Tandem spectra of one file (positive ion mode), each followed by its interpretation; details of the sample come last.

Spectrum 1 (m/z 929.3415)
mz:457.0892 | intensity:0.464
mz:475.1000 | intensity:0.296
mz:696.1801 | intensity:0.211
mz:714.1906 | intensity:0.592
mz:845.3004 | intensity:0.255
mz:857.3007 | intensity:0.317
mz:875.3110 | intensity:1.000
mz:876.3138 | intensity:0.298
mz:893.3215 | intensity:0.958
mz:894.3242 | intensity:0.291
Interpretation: Precursor loses 2 H2O to 893.3215, 3 H2O to 875.3110. No formula scored well. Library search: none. RT 3.7 min.

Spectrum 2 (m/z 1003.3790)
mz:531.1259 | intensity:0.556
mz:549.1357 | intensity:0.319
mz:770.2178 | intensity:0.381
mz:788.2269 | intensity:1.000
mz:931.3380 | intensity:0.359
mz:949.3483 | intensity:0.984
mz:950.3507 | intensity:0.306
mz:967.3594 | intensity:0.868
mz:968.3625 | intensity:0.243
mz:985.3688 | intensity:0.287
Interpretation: Precursor loses H2O to 985.3688, 2 H2O to 967.3594, 3 H2O to 949.3483. No formula scored well. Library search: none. RT 3.8 min.

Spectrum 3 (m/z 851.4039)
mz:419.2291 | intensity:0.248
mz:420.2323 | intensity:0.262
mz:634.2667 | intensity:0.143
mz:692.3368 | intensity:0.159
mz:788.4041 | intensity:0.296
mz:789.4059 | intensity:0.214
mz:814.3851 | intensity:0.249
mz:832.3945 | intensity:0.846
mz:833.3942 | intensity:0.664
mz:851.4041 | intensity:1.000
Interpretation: Precursor loses H2O to 833.3942. No formula scored well. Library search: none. RT 4.3 min.

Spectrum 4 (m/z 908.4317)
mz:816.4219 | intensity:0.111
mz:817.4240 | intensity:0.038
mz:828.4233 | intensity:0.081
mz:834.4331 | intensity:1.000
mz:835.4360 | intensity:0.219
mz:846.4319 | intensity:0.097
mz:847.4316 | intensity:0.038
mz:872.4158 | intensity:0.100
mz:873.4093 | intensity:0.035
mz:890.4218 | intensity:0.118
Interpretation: Precursor loses H2O to 890.4218, C2H2O3 to 834.4331. No formula scored well. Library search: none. RT 4.5 min.

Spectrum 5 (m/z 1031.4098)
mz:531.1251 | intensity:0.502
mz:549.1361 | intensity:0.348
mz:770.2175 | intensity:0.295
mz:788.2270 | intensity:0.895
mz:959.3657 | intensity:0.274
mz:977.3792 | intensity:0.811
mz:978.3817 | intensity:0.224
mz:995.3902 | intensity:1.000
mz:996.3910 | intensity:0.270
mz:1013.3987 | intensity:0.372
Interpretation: Precursor loses H2O to 1013.3987, 2 H2O to 995.3902, 3 H2O to 977.3792. No formula scored well. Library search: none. RT 4.6 min.

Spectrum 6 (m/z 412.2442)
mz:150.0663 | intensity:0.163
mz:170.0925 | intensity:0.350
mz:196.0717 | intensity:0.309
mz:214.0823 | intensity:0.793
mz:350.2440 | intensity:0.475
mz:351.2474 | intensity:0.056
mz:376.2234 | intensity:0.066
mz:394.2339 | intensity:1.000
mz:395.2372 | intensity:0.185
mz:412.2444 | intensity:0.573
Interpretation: Precursor loses H2O to 394.2339. Fragments with one fitting formula: 170.0925 C7H12N3O2+. No formula scored well. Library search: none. RT 4.9 min.

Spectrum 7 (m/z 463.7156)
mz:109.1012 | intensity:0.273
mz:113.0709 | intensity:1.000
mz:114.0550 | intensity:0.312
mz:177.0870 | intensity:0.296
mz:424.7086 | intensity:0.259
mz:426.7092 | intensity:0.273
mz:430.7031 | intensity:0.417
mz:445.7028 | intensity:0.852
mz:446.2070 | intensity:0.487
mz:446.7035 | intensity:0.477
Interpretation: Fragments with one fitting formula: 114.0550 C5H8NO2+, 113.0709 C5H9N2O+, 109.1012 C8H13+. No formula scored well. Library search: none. RT 4.9 min.

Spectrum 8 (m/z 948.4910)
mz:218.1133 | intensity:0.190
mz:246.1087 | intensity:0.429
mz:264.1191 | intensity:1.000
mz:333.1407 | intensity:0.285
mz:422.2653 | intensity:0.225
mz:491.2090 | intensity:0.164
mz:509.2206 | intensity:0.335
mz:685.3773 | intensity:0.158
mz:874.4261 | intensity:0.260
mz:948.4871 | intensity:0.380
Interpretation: No formula scored well. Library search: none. RT 5.0 min.

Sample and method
Source: Pseudomonas sp. GV021
Mass spectrometer: Q Exactive
Study design: Bacterial isolates from Populus trees were each grown in R2A medium, and their culture supernatants were profiled by LC-MS/MS. The study surveys the metabolite output of 153 isolates, with culture medium blanks as controls.
Strain: Pseudomonas sp. GV021
Method: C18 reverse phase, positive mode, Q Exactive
Medium: R2A
Material: culture supernatant
Extract: methanol-water (1:1)
Data set: Populus trees 153 microbial isolates
